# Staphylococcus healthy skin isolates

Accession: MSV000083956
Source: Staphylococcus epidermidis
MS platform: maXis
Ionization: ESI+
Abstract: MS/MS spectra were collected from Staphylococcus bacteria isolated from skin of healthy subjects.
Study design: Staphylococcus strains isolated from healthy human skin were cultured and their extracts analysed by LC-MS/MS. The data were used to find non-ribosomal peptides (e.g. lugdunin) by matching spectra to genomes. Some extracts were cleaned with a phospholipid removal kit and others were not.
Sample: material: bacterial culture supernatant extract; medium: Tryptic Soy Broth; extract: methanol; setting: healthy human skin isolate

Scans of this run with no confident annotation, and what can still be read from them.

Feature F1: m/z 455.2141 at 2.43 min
++++ >50%: 215.139 [C10H19N2O3+]	229.119 [C10H17N2O4+]	229.155 [C11H21N2O3+]	244.133 [C15H18NO2+]	272.162	455.213 [C20H31N4O8+ (precursor)]
+++ 15-50%: 86.095 [C5H12N+]	110.073	116.068	118.088 [C5H12NO2+]	129.103 [C6H13N2O+]	181.106	183.115 [C9H15N2O2+]	185.129 [C9H17N2O2+]	187.109 [C8H15N2O3+]	197.124 [C5H17N4O4+]	201.126	203.103 [C8H15N2O4+]	242.154 [C16H20NO+]	243.134 [C11H19N2O4+]	246.141	247.126 [C17H15N2+]	261.087 [C13H13N2O4+]	338.137 [C15H20N3O6+]	357.213 [C16H29N4O5+ (loss of C4H2O3)]	409.210 [C19H29N4O6+ (loss of CH2O2)]	439.253	453.234
Annotation: The ion is C20H31N4O8+. This scan alone may not settle the call. Estimated probability 0.91.

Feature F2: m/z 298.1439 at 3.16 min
++++ >50%: 252.139 [C17H18NO+ (loss of CH2O2)]	253.144	298.144 [C18H20NO3+ (precursor)]
+++ 15-50%: 115.092	141.102	149.083	185.040	197.129	231.100 [C14H15O3+ (loss of C4H5N)]	234.126	269.097	287.179
++ 4-15%: 131.073	133.041	197.095 [C14H13O+]	205.096	222.127 [C16H16N+ (loss of C2H4O3)]	226.107	239.160	246.150	251.779	252.095	263.104 [C18H15O2+ (loss of H2O + NH3)]	275.146	280.125	282.089	282.192	283.145
Annotation: Best ion formula, uncertain: C18H20NO3+. Estimated probability 0.55.

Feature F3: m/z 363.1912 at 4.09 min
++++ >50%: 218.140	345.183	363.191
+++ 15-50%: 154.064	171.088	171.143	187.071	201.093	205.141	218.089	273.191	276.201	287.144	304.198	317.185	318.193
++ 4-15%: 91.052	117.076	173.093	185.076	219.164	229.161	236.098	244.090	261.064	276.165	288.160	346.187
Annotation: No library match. Formula: undetermined. Precursor loses H2O to 345.183, CH2O2 to 317.185, C2H5NO2 to 288.160.

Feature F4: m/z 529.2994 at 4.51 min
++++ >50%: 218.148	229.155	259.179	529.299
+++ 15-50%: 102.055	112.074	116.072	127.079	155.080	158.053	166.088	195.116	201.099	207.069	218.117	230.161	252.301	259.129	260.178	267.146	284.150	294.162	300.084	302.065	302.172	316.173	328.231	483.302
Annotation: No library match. Formula: undetermined. Fragments with one fitting formula: 116.072 C5H10NO2+, 102.055 C4H8NO2+.

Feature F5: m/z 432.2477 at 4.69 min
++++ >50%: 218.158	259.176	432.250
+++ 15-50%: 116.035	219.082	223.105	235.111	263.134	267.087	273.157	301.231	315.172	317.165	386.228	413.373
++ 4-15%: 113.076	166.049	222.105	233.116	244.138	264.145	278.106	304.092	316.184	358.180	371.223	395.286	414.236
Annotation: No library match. Formula: undetermined. Precursor loses H2O to 414.236.

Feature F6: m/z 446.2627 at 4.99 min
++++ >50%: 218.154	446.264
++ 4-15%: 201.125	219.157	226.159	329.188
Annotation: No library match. Tentative formulas, best first: C24H36N3O5+ 0.16.

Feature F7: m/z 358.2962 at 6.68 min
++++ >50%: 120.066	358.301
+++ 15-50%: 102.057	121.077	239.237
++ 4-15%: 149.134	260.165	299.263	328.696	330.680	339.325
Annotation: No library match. Tentative formulas, best first: C20H40NO4+ 0.49. Fragments with one fitting formula: 149.134 C11H17+, 102.057 C4H8NO2+.

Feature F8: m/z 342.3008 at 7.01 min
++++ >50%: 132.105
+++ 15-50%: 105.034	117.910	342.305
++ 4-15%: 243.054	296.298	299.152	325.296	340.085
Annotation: The ion is C20H40NO3+. This scan alone may not settle the call. Some main peaks are unassigned, so the spectrum may be mixed.

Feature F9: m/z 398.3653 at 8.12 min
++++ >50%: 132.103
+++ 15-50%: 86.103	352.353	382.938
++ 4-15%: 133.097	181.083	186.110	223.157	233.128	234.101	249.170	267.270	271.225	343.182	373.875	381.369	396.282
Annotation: Best ion formula, uncertain: C24H48NO3+. This scan alone may not settle the call.
